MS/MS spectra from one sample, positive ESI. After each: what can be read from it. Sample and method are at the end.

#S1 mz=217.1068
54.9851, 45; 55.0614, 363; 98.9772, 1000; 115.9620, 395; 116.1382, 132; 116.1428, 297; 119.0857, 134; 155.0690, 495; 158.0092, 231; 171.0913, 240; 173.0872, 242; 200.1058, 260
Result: By mass alone: 171.0913 C11H11N2+. No confident formula. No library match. Observed at 8.3 min.

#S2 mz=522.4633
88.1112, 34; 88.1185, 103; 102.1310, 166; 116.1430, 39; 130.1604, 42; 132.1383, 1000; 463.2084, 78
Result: By mass alone: 132.1383 C7H18NO+. Candidate ion formulas, none certain: C29H65NO4P+, score 0.60. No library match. Observed at 10.1 min.

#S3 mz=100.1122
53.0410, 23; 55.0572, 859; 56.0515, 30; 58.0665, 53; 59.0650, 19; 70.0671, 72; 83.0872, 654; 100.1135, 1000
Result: Composition C6H14N+; not identified further. May be an in-source fragment. Observed at 11.4 min.

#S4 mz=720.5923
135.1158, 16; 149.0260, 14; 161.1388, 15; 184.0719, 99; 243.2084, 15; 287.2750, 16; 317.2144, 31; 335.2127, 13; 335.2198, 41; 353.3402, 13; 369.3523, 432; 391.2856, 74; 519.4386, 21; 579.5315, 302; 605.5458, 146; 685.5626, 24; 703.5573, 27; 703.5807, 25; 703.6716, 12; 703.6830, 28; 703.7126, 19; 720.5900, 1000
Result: Tentatively CCCCCC(O)C=CC1C(=O)C=CC1CC=CCCCC(=O)OC1CCC2(C)C(=CCC3C2CCC2(C)C(C(C)CCCC(C)C)CCC32)C1 or a related isomer (C47H74O4, [M+NH4]+). Class: Steroids and steroid derivatives. (p = 0.52). Observed at 9.2 min.
Candidates for C47H74O4 [M+NH4]+, with the chance of each: 0.40 CCCCCC(O)C=CC1C(=O)C=CC1CC=CCCCC(=O)OC1CCC2(C)C(=CCC3C2CCC2(C)C(C(C)CCCC(C)C)CCC32)C1 | 0.60 other

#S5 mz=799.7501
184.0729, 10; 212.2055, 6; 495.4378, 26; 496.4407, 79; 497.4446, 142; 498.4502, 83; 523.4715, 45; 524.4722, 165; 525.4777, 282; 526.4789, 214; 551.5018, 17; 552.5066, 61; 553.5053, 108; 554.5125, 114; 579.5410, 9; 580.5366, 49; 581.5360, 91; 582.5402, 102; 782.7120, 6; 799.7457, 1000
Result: Tentative composition C48H99N2O6+. This ion alone may not settle the call. (p = 0.82). Observed at 10.3 min.

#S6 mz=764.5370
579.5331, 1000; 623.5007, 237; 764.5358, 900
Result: No confident formula. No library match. Observed at 6.6 min.

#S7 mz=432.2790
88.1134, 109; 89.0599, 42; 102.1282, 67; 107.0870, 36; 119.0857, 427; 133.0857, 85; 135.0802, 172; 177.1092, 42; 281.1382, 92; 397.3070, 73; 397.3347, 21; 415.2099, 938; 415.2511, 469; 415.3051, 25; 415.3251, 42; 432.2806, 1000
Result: Tentative composition C18H42NO10+. The call may need more than this one scan. Observed at 16.7 min.

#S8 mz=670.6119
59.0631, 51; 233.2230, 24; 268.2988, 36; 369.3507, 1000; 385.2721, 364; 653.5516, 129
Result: A weak lead: Cer 42:2;O2, C42H81NO3, [M+Na]+. This ion alone may not settle the call. (p = 0.50). Observed at 8.3 min.

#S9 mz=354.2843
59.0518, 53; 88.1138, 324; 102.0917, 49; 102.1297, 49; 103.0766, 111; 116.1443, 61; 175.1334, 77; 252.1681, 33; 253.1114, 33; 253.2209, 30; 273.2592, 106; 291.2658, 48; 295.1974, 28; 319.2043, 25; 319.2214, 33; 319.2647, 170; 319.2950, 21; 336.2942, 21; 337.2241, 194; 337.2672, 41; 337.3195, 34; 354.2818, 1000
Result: By mass alone: 116.1443 C7H18N+, 102.0917 C5H12NO+. No confident formula. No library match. Observed at 15.3 min.

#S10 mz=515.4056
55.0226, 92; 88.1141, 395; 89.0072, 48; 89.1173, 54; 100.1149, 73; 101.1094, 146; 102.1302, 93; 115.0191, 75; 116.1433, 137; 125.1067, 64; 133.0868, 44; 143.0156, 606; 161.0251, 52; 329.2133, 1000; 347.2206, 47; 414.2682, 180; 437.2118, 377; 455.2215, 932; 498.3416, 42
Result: By mass alone: 125.1067 C7H13N2+, 116.1433 C7H18N+. No confident formula. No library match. Observed at 13.0 min.

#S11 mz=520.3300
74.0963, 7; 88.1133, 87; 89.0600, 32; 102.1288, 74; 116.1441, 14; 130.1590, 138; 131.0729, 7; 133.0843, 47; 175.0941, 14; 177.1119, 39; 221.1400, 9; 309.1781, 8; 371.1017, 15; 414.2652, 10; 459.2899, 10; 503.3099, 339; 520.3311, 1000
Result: By mass alone: 130.1590 C8H20N+, 89.0600 C4H9O2+. No confident formula. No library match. Observed at 12.9 min.

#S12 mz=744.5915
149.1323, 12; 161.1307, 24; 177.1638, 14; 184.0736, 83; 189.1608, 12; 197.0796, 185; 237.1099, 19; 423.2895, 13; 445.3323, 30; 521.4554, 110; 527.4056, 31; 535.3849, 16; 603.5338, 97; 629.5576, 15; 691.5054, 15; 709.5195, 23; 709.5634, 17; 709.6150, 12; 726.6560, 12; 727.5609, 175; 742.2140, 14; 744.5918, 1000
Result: By mass alone: 149.1323 C11H17+. No confident formula. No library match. Observed at 8.9 min.

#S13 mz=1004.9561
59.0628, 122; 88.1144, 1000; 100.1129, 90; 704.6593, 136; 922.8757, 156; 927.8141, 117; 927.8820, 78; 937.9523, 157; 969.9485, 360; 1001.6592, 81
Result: Tentative composition C64H126NO6+. Observed at 11.3 min.

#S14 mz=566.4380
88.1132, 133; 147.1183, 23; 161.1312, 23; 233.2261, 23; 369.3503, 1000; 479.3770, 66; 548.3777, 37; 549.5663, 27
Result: Tentatively cholesteryl galactoside, CC(C)CCCC(C)C1CCC2C3CC=C4CC(OC5OC(CO)C(O)C(O)C5O)CCC4(C)C3CCC12C or a related isomer (C33H56O6, [M+NH4]+). Class: Steroids and steroid derivatives. (p = 0.65). Observed at 4.2 min.
Candidates for C33H56O6 [M+NH4]+, with the chance of each: 0.65 cholesteryl galactoside, CC(C)CCCC(C)C1CCC2C3CC=C4CC(OC5OC(CO)C(O)C(O)C5O)CCC4(C)C3CCC12C | 0.35 other

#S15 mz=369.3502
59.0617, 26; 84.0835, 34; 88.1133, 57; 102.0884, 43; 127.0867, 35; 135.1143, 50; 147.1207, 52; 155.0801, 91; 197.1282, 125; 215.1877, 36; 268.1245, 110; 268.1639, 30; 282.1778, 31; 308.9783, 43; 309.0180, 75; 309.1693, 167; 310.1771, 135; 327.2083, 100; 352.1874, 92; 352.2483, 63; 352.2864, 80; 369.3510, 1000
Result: By mass alone: 127.0867 C6H11N2O+. No confident formula. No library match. Observed at 18.8 min.

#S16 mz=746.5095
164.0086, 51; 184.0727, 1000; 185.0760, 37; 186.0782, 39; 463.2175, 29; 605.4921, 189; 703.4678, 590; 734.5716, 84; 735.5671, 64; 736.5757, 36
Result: Neutral losses: C2H8NO4P to 605.4921. Tentative composition C41H74NNaO7P+. Class: Glycerophospholipids. (p = 0.61). Observed at 6.7 min.

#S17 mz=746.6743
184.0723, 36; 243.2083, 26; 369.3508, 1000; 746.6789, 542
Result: Probably CE 24:4, C51H84O2, as [M+NH4]+. (p = 0.74). Observed at 11.1 min.

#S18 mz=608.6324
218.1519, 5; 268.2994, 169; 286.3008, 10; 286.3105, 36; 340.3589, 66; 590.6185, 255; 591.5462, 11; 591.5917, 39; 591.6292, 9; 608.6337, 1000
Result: C40H82NO2+; most likely C40H81NO2 as [M+H]+. No structure assigned. Observed at 8.9 min.

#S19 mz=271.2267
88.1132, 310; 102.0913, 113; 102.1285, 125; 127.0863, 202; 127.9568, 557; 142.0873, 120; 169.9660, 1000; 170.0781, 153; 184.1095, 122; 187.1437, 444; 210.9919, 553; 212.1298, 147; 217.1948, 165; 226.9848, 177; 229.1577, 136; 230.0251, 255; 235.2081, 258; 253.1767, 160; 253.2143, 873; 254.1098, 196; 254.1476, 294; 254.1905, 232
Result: Neutral losses: 3 H2O to 217.1948. No confident formula. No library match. Observed at 12.1 min.

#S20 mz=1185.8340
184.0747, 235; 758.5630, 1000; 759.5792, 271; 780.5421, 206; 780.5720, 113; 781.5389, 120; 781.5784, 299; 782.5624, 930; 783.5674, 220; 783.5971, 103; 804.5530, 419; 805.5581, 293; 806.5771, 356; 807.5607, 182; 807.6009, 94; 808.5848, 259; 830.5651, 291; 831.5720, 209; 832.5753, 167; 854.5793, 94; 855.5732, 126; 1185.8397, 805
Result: Tentative composition C62H110N11O11+. The selected precursor is its M+1 isotope peak. (p = 0.65). Observed at 6.4 min.

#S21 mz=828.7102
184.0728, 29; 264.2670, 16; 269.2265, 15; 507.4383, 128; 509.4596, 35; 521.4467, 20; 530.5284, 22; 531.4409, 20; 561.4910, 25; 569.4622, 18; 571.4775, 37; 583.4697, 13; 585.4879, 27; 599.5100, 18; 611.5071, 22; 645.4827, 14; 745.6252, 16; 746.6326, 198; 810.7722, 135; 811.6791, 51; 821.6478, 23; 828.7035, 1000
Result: Tentative composition C52H94NO6+. (p = 0.80). Observed at 9.7 min.

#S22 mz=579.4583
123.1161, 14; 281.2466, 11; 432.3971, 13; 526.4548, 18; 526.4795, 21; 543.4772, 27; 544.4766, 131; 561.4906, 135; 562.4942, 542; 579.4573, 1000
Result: Tentative composition C33H64NaO6+. This ion alone may not settle the call. Observed at 4.3 min.

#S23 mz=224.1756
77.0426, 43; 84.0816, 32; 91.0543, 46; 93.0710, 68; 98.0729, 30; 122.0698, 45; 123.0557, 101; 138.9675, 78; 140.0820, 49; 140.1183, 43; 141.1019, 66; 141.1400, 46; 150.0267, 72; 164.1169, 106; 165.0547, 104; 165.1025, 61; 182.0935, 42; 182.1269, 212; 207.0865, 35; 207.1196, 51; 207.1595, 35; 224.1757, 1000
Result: Neutral losses: C3H9N to 165.1025. By mass alone: 165.1025 C9H13N2O+, 123.0557 C6H7N2O+, 91.0543 C7H7+. No confident formula. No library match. Observed at 18.6 min.

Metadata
Method: positive mode
Run type: pooled QC
Study: Metabolomics Workbench ST000673 - GNPS - Lipidomics in (SIDS) Sudden Infant Death Syndrome
